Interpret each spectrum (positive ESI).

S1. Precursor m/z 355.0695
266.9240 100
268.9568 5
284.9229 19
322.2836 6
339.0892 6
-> Likely siloxane background ion. This scan alone may not settle the call. Estimated probability 0.93. RT = 13.1 min

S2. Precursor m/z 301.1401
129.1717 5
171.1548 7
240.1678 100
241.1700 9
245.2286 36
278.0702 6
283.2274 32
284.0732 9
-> The ion is C16H22NaO4+. This ion alone may not settle the call. RT = 13.2 min

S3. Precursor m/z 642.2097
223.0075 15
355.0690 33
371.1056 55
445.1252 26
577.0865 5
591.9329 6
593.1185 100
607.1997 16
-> Likely siloxane background ion. This scan alone may not settle the call. Estimated probability 0.93. RT = 13.2 min

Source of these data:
Instrument: LTQ Velos ETD
Run type: pooled QC
Method: lipidomics LC-MS/MS positive mode
Dataset: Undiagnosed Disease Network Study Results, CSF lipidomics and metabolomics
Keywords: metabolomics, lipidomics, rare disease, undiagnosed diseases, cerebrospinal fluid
